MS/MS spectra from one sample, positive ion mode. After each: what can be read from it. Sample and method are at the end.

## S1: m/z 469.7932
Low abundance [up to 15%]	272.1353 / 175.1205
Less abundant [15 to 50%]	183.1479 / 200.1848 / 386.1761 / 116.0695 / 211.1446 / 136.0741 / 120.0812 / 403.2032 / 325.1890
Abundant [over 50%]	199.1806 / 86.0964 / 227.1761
Fragments with one fitting formula: 120.0812 C8H10N+, 86.0964 C5H12N+. Possible markers: 120.0812 (phenylalanine immonium), 86.0964 (leucine or isoleucine immonium). Elutes at 3.3 min.

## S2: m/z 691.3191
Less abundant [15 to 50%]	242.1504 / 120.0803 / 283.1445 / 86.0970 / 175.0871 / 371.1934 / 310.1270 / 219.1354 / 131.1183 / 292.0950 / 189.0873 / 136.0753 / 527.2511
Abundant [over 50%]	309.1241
Best ion formula, uncertain: C33H47N4O12+. A better scan would help confirm this. Estimated probability 0.69. Elutes at 3.3 min.

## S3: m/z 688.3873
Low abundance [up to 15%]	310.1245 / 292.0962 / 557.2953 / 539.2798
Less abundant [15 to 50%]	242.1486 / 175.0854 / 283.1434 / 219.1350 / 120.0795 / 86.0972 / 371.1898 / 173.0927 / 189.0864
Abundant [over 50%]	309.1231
Best ion formula, uncertain: C30H54N7O11+. Estimated probability 0.53. Elutes at 3.3 min.

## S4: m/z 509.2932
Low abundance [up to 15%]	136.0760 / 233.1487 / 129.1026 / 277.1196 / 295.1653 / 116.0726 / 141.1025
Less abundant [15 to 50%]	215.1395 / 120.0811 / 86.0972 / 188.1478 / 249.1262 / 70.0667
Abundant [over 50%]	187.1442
Fragments with one fitting formula: 141.1025 C7H13N2O+, 136.0760 C8H10NO+, 129.1026 C6H13N2O+, 120.0811 C8H10N+, 86.0972 C5H12N+. Possible markers: 120.0811 (phenylalanine immonium), 86.0972 (leucine or isoleucine immonium). Elutes at 3.3 min.

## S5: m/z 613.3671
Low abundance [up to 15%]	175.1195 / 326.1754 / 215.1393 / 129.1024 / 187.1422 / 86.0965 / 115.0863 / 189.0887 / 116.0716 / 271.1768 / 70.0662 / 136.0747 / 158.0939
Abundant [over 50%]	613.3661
C27H49N8O8+; most likely C27H48N8O8 as [M+H]+. No structure assigned. Likely class: Polypeptides. A better scan would help confirm this. Estimated probability 0.86. Elutes at 3.4 min.

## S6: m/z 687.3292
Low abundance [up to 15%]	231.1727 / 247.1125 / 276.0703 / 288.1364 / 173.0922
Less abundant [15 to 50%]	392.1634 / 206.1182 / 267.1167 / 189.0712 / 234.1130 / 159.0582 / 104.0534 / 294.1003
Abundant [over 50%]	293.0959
Fragments with one fitting formula: 173.0922 C7H13N2O3+. Elutes at 3.4 min.

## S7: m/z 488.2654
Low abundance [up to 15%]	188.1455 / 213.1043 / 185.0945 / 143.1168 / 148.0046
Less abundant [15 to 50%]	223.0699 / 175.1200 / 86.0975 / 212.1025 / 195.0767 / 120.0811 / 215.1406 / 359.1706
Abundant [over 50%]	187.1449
Fragments with one fitting formula: 120.0811 C8H10N+. Possible markers: 120.0811 (phenylalanine immonium). Elutes at 3.4 min.

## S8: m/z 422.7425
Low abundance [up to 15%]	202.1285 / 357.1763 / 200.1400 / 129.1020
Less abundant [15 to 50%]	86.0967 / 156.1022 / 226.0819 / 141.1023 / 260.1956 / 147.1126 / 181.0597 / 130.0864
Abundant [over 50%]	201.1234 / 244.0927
Fragments with one fitting formula: 156.1022 C8H14NO2+, 147.1126 C6H15N2O2+, 130.0864 C6H12NO2+, 86.0967 C5H12N+. Possible markers: 86.0967 (leucine or isoleucine immonium). Elutes at 3.5 min.

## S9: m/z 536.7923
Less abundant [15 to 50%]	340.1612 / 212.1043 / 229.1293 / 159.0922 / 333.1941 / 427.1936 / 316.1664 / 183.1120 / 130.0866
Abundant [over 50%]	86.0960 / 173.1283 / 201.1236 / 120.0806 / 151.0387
Fragments with one fitting formula: 159.0922 C10H11N2+, 130.0866 C6H12NO2+, 120.0806 C8H10N+, 86.0960 C5H12N+. Possible markers: 159.0922 (tryptophan immonium), 120.0806 (phenylalanine immonium), 86.0960 (leucine or isoleucine immonium). Elutes at 3.5 min.

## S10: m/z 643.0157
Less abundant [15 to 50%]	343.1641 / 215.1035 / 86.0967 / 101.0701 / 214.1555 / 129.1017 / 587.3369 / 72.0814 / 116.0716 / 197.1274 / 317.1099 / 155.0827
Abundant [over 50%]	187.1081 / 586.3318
Fragments with one fitting formula: 86.0967 C5H12N+, 72.0814 C4H10N+. Possible markers: 86.0967 (leucine or isoleucine immonium). Elutes at 3.5 min.

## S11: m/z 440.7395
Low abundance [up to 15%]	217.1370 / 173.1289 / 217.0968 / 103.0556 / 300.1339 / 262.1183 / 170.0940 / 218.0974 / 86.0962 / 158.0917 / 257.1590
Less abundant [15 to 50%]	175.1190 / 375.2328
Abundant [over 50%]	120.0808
Fragments with one fitting formula: 173.1289 C8H17N2O2+, 120.0808 C8H10N+, 86.0962 C5H12N+. Possible markers: 120.0808 (phenylalanine immonium). Elutes at 3.5 min.

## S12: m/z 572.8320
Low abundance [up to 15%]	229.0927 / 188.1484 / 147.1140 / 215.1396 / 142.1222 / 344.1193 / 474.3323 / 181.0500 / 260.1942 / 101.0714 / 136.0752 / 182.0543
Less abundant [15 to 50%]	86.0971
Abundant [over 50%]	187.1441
Fragments with one fitting formula: 101.0714 C4H9N2O+, 86.0971 C5H12N+. Elutes at 3.6 min.

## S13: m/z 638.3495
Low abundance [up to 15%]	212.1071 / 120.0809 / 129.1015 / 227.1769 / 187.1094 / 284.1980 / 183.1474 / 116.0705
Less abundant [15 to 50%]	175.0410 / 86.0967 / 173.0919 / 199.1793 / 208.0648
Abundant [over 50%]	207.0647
Best ion formula, uncertain: C29H48N7O9+. A better scan would help confirm this. Estimated probability 0.72. Elutes at 3.6 min.

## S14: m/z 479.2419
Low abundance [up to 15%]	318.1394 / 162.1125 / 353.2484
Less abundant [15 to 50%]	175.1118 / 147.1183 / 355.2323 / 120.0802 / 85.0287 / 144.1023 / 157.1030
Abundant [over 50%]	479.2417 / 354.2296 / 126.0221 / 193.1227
Fragments with one fitting formula: 144.1023 C7H14NO2+, 85.0287 C4H5O2+. Elutes at 3.6 min.

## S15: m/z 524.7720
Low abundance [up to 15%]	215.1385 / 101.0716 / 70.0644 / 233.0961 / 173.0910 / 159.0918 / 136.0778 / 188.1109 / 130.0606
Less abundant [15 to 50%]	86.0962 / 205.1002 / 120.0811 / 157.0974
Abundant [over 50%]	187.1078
Fragments with one fitting formula: 159.0918 C10H11N2+, 157.0974 C7H13N2O2+, 120.0811 C8H10N+, 101.0716 C4H9N2O+, 86.0962 C5H12N+. Possible markers: 120.0811 (phenylalanine immonium), 86.0962 (leucine or isoleucine immonium). Elutes at 3.6 min.

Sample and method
Source: Acinonyx jubatus
Mass spectrometer: maXis
Run details: method: C18 positive ESI maXis; health: healthy; material: feces; time: DAY 46
Data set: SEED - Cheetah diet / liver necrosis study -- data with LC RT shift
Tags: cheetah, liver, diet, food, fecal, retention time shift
